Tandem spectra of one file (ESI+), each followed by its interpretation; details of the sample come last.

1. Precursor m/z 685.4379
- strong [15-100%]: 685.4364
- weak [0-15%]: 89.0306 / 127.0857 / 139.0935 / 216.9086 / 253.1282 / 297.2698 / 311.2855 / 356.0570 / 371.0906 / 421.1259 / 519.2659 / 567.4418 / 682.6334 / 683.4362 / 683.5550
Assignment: The ion is C42H63NaO4P+. This ion alone may not settle the call. Retention 412 s.

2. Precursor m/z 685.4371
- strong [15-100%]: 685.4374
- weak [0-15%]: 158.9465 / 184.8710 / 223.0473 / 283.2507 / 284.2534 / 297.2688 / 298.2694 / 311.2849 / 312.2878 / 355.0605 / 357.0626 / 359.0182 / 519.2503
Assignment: The ion is C42H63NaO4P+. This ion alone may not settle the call. Retention 416 s.

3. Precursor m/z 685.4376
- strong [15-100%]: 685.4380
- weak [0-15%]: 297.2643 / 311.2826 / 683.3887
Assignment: Tentative composition C37H67O7P2+. A better scan would help confirm this. Retention 425 s.

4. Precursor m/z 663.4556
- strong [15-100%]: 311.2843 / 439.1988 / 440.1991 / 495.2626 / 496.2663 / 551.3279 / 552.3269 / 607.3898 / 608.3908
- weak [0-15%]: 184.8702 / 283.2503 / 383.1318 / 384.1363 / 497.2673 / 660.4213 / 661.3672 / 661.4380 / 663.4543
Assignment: The ion is C42H64O4P+. A better scan would help confirm this. Retention 426 s.

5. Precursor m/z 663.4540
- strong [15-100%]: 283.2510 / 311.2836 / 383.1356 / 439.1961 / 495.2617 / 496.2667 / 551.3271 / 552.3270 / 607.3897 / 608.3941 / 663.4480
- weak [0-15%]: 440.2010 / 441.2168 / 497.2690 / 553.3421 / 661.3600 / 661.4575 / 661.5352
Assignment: Precursor loses C4H8 to 607.3897. The ion is C42H64O4P+. A better scan would help confirm this. Retention 432 s.

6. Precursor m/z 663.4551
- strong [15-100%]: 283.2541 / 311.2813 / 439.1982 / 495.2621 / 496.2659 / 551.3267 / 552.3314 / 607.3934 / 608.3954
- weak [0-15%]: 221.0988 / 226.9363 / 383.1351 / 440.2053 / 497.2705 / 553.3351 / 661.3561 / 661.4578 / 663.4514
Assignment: The ion is C42H64O4P+. A better scan would help confirm this. Retention 434 s.

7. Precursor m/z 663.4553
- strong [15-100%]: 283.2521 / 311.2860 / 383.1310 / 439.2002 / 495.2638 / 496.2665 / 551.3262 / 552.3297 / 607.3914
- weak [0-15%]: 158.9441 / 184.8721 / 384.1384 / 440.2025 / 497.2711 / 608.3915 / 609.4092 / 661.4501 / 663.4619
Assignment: Precursor loses C4H8 to 607.3914. [M+H]+ of C42H63O4P, probably Tris(2,4-di-tert-butylphenyl)phosphate, CC(C)(C)c1ccc(OP(=O)(Oc2ccc(C(C)(C)C)cc2C(C)(C)C)Oc2ccc(C(C)(C)C)cc2C(C)(C)C)c(C(C)(C)C)c1. Retention 435 s.

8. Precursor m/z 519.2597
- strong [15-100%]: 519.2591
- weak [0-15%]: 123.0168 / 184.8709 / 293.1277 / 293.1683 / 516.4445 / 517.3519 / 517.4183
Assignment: Tentative composition C27H34F3N4O3+. A better scan would help confirm this. Retention 447 s.

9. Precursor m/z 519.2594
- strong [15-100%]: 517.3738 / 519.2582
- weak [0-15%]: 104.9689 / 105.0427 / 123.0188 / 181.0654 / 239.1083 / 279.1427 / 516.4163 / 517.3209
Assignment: Tentative composition C27H34F3N4O3+. A better scan would help confirm this. Retention 450 s.

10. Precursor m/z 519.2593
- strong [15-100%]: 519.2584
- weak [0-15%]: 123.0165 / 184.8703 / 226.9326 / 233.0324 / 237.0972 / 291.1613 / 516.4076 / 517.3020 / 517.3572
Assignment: Tentative composition C27H34F3N4O3+. A better scan would help confirm this. Retention 452 s.

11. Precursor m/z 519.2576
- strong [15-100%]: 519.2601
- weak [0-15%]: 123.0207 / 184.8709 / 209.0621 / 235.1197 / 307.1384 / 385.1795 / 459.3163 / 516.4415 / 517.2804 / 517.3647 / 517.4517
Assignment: Tentative composition C27H34F3N4O3+. A better scan would help confirm this. Retention 454 s.

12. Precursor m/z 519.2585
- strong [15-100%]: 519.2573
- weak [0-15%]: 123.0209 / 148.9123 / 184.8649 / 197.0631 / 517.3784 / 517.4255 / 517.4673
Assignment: Tentative composition C27H34F3N4O3+. A better scan would help confirm this. Retention 459 s.

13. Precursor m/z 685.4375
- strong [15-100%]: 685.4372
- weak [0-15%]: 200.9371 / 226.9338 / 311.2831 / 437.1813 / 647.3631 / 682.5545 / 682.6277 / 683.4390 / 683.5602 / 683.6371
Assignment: The ion is C42H63NaO4P+. This ion alone may not settle the call. Retention 459 s.

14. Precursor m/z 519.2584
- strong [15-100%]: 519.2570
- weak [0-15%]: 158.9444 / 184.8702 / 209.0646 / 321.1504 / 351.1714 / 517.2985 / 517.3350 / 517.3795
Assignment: Tentative composition C27H34F3N4O3+. Retention 460 s.

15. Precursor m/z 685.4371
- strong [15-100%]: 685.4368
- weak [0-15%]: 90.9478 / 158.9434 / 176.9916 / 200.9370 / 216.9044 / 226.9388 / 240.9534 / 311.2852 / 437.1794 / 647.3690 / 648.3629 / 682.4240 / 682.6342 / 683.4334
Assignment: The ion is C42H63NaO4P+. This ion alone may not settle the call. Retention 461 s.

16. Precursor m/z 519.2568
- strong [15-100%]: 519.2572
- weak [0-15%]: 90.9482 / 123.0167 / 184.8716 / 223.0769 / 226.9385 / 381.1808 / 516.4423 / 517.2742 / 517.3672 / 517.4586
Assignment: Tentative composition C27H34F3N4O3+. A better scan would help confirm this. Retention 462 s.

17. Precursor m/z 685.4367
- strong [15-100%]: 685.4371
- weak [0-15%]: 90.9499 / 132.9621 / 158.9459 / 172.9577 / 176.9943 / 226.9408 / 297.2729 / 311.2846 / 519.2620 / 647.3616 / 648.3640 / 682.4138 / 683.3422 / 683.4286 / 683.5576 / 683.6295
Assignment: Tentative composition C42H63NaO4P+. This ion alone may not settle the call. Retention 463 s.

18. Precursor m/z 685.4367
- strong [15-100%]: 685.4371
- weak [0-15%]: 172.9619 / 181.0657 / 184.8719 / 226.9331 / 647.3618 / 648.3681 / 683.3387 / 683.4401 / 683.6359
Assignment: Tentative composition C42H63NaO4P+. This ion alone may not settle the call. Retention 464 s.

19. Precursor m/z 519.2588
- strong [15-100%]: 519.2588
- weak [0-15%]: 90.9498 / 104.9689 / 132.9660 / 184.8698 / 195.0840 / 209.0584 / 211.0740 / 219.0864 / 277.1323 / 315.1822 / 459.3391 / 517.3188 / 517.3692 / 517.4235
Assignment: Tentative composition C27H34F3N4O3+. A better scan would help confirm this. Retention 465 s.

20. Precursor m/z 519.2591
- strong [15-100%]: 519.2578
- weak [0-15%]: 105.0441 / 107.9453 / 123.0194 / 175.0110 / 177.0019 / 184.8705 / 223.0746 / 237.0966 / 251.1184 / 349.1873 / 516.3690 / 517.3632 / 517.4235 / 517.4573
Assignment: Tentative composition C27H34F3N4O3+. A better scan would help confirm this. Retention 466 s.

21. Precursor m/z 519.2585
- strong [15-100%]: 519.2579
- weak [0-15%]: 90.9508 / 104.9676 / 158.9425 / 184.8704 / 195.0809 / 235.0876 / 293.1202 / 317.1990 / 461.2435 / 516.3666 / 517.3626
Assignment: Tentative composition C27H34F3N4O3+. Retention 468 s.

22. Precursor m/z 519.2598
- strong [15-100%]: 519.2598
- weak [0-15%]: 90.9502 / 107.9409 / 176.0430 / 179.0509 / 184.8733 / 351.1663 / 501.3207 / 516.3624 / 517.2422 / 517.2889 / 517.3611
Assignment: Tentative composition C27H34F3N4O3+. A better scan would help confirm this. Retention 475 s.

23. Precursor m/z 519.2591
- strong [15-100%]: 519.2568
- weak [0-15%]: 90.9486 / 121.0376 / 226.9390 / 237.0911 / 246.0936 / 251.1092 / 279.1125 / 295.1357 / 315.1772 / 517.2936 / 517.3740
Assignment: Tentative composition C27H34F3N4O3+. A better scan would help confirm this. Retention 480 s.

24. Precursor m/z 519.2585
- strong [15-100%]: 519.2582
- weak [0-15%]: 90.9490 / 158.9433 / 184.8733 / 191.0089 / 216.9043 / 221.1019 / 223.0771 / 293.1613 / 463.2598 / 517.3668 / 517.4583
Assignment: Tentative composition C27H34F3N4O3+. A better scan would help confirm this. Retention 482 s.

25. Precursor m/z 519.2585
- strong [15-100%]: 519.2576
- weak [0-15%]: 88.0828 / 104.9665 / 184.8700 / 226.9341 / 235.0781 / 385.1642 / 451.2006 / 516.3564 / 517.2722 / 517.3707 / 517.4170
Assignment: Tentative composition C26H40NaO9+. A better scan would help confirm this. Retention 483 s.

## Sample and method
Organism: Staphylococcus sp.
Mass spectrometer: impact HD
Preparation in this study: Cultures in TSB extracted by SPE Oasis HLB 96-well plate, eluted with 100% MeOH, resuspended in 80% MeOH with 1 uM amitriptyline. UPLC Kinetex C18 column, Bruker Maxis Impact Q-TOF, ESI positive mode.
Setting: human skin isolate
Material: culture extract of skin isolate
Medium: TSB
Extract: SPE HLB, 100% MeOH elution
Title: Human Skin Microbiome Isolates
Keywords: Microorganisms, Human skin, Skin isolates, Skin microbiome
